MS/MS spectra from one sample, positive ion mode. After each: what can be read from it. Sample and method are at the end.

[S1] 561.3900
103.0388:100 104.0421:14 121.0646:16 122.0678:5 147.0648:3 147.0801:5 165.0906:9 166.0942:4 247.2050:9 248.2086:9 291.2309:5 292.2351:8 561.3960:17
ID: Small ions: 121.0646 C8H9O+, 103.0388 C4H7O3+. Tentative formulas, best first: C32H53N2O6+, score 0.11. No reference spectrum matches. Observed at 16.6 min.

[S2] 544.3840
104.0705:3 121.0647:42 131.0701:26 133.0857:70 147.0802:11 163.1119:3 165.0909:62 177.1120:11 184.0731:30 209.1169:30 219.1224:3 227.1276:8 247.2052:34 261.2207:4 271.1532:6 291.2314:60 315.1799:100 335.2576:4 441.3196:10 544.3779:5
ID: Fragment formulas: 315.1799 C16H27O6+, 291.2314 C19H31O2+, 247.2052 C17H27O+, 209.1169 C12H17O3+, 165.0909 C10H13O2+, 121.0647 C8H9O+. Likely formula C29H50O8 ([M+NH4]+, ion C29H54NO8+). (p = 0.71). Observed at 16.7 min.
Ranked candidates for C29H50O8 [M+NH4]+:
  CCCCCCCCCc1ccc(OCCOCCOCCOCCOCCOCCC(=O)OC)cc1 (0.38)
  CCCCCCCCCc1ccc(OCCOCCOCCOCCOCCOCCCC(=O)O)cc1 (0.06)
  none of these (0.56)

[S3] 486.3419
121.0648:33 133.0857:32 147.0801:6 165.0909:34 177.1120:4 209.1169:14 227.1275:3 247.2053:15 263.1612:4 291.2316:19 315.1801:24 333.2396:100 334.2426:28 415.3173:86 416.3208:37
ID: Likely formula C26H44O7 ([M+NH4]+, ion C26H48NO7+). Some main peaks are unassigned, so the spectrum may be mixed. Observed at 16.8 min.

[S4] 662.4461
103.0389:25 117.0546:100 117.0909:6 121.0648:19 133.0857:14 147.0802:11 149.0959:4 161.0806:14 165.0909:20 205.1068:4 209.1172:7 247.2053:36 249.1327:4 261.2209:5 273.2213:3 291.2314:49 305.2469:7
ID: Tentatively CCCCCCCCCc1ccc(OCCOCCOCCOCCOCCOCCOCCOCCOCC(=O)OC)cc1 or a related isomer (C34H60O11, [M+NH4]+). Likely class: Phenol ethers. (p = 0.52). Observed at 16.8 min.
Ranked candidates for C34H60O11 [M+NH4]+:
  CCCCCCCCCc1ccc(OCCOCCOCCOCCOCCOCCOCCOCCOCC(=O)OC)cc1 (0.41)
  CCCCCCCCCc1ccc(OCCOCCOCCOCCOCCOCCOCCOCCOCCC(=O)O)cc1 (0.17)
  none of these (0.42)

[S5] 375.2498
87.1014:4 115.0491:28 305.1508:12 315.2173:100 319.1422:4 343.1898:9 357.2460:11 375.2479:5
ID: The ion is C21H36NaO4+. Another ion of the same compound would help confirm this. Some main peaks are unassigned, so the spectrum may be mixed. Observed at 16.8 min.

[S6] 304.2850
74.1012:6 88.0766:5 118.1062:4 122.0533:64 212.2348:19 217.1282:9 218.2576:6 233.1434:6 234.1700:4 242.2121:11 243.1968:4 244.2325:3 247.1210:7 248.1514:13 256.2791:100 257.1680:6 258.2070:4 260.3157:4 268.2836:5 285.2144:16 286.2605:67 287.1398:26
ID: The ion is C17H38NO3+. This scan alone may not settle the call. Some main peaks are unassigned, so the spectrum may be mixed. Observed at 17.0 min.

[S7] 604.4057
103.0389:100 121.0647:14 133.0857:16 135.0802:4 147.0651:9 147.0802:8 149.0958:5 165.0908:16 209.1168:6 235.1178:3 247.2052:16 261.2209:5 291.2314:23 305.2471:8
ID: Tentatively CCCCCCCCCc1ccc(OCCOCCOCCOCCOCCOCCOCCOCC(=O)O)cc1 or a related isomer (C31H54O10, [M+NH4]+). (p = 0.52). Observed at 17.0 min.
Ranked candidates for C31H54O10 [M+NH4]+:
  CCCCCCCCCc1ccc(OCCOCCOCCOCCOCCOCCOCCOCC(=O)O)cc1 (0.38)
  CCC(C)CCC(CC)c1ccc(OCCOCCOCCOCCOCCOCCOCCOCC(=O)O)cc1 (0.06)
  none of these (0.56)

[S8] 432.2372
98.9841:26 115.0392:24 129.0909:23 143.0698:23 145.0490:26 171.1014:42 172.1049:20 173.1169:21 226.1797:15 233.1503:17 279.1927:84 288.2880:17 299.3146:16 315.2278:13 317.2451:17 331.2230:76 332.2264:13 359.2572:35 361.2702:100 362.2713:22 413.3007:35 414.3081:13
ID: Tentative composition C24H34NO6+. This scan alone may not settle the call. Observed at 17.0 min.

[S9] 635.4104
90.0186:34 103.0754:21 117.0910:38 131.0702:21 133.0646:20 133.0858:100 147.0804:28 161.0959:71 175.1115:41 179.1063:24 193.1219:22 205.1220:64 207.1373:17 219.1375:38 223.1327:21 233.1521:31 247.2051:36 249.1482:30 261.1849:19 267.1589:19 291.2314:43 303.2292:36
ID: Small ions: 133.0858 C6H13O3+, 117.0910 C6H13O2+, 103.0754 C5H11O2+. No confident formula. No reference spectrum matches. Observed at 17.1 min.

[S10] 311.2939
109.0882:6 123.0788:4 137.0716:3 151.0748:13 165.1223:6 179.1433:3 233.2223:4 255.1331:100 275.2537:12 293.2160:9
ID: The ion is C20H39O2+. This scan alone may not settle the call. Some main peaks are unassigned, so the spectrum may be mixed. Observed at 17.1 min.

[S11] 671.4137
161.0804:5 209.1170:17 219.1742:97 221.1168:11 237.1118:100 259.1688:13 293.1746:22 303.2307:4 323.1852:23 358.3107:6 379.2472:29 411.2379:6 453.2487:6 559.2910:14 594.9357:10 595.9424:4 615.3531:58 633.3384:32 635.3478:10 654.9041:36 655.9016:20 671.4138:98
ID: Neutral losses: C4H8 to 615.3531. Fragments: 237.1118 C13H17O4+, 219.1742 C15H23O+. Tentative composition C39H59O9+. (p = 0.61). Observed at 17.1 min.
Ranked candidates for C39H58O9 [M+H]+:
  CC(C)(C)c1cc(CCC(=O)OCC(CO)(CO)COC(=O)C(=O)Cc2cc(C(C)(C)C)c(O)c(C(C)(C)C)c2)cc(C(C)(C)C)c1O (in silico) (0.13)
  none of these (0.87)

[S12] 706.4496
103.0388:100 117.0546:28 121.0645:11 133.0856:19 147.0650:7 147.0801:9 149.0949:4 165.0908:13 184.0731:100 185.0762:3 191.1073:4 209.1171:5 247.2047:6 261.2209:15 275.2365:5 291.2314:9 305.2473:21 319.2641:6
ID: Small ions: 133.0856 C6H13O3+, 117.0546 C5H9O3+, 103.0388 C4H7O3+. No confident formula. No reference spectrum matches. Observed at 17.1 min.

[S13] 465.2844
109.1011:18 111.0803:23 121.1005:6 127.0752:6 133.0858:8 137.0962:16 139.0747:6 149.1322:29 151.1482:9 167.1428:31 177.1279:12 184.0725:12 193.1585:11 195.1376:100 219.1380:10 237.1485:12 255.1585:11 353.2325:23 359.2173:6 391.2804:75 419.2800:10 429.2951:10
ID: Small ions: 167.1428 C11H19O+, 149.1322 C11H17+, 111.0803 C7H11O+. No confident formula. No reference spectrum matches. Observed at 17.1 min.

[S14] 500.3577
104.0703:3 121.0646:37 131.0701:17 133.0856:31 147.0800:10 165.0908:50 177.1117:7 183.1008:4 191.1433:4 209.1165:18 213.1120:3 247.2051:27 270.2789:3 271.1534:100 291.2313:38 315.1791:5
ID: Fragments: 291.2313 C19H31O2+, 271.1534 C14H23O5+, 165.0908 C10H13O2+. Tentatively CCCCCCCCCc1ccc(OCCOCCOCCOCCOCCC(=O)OC)cc1 or a related isomer (C27H46O7, [M+NH4]+). (p = 0.52). Observed at 17.2 min.
Ranked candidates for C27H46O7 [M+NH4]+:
  CCCCCCCCCc1ccc(OCCOCCOCCOCCOCCC(=O)OC)cc1 (0.41)
  CCCCCCCCCc1ccc(OCCOCCOCCOCCOCCCC(=O)O)cc1 (0.04)
  none of these (0.55)

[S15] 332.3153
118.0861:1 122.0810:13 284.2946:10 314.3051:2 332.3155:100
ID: Neutral losses: H2O to 314.3051. Tentative composition C19H42NO3+. (p = 0.62). Observed at 17.2 min.

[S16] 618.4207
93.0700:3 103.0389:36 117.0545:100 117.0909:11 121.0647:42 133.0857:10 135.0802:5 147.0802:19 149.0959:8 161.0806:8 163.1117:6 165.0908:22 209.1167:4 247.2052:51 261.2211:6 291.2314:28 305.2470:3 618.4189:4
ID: Tentatively CCCCCCCCCc1ccc(OCCOCCOCCOCCOCCOCCOCCOCC(=O)OC)cc1 or a related isomer (C32H56O10, [M+NH4]+). Likely class: Phenol ethers. (p = 0.52). Observed at 17.2 min.
Ranked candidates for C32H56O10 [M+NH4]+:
  CCCCCCCCCc1ccc(OCCOCCOCCOCCOCCOCCOCCOCC(=O)OC)cc1 (0.35)
  CCCCCCCCCc1ccc(OCCOCCOCCOCCOCCOCCOCCOCCC(=O)O)cc1 (0.07)
  none of these (0.58)

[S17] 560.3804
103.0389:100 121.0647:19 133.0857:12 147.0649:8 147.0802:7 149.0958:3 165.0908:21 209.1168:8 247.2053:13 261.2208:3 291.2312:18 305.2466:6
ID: Tentatively CCCCCCCCCc1ccc(OCCOCCOCCOCCOCCOCCOCC(=O)O)cc1 or a related isomer (C29H50O9, [M+NH4]+). (p = 0.50). Observed at 17.2 min.
Ranked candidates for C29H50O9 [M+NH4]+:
  CCCCCCCCCc1ccc(OCCOCCOCCOCCOCCOCCOCC(=O)O)cc1 (0.13)
  CCC(C)CCC(CC)c1ccc(OCCOCCOCCOCCOCCOCCOCC(=O)O)cc1 (0.06)
  none of these (0.81)

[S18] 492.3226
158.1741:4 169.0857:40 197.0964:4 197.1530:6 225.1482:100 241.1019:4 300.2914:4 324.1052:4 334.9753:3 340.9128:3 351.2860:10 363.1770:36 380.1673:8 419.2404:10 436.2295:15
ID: Tentative composition C28H47NO4P+. This scan alone may not settle the call. Observed at 17.4 min.

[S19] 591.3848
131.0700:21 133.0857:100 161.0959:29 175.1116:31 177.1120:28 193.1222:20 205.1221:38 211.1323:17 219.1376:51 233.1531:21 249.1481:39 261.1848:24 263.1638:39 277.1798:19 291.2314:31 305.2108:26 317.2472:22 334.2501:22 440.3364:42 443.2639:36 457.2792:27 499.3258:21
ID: Small ions: 133.0857 C6H13O3+, 131.0700 C6H11O3+. Tentative formulas, best first: C29H55N2O10+, score 0.21. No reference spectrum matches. Observed at 17.5 min.

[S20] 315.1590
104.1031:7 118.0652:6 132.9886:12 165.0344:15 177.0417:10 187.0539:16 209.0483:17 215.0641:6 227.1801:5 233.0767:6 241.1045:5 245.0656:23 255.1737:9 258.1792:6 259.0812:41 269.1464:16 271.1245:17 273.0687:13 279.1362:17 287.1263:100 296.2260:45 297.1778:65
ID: Tentative composition C19H23O4+. This scan alone may not settle the call. Observed at 17.5 min.

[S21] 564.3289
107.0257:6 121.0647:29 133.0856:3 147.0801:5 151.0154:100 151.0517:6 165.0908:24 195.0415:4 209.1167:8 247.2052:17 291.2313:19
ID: Small ions: 121.0647 C8H9O+. Tentative formulas, best first: C27H51NO9P+, score 0.79. Top candidate: [M+H]+ of C27H50NO9P. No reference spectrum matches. Observed at 17.7 min.

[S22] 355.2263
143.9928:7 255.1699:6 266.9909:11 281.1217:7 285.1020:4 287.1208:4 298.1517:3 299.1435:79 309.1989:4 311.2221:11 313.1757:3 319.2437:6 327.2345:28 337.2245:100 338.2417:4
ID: Tentative composition C23H31O3+. This scan alone may not settle the call. Some main peaks are unassigned, so the spectrum may be mixed. Observed at 17.8 min.

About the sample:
Species: Homo sapiens
Instrument: LTQ Orbitrap Velos
Preparation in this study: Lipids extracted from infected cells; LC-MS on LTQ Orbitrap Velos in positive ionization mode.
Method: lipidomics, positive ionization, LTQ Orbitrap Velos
Dose: MOI 5
Treatment: icSARS-CoV delta ORF6 mutant infection
Time: 12 h post-infection
Material: cells
Strain: 2B4
Data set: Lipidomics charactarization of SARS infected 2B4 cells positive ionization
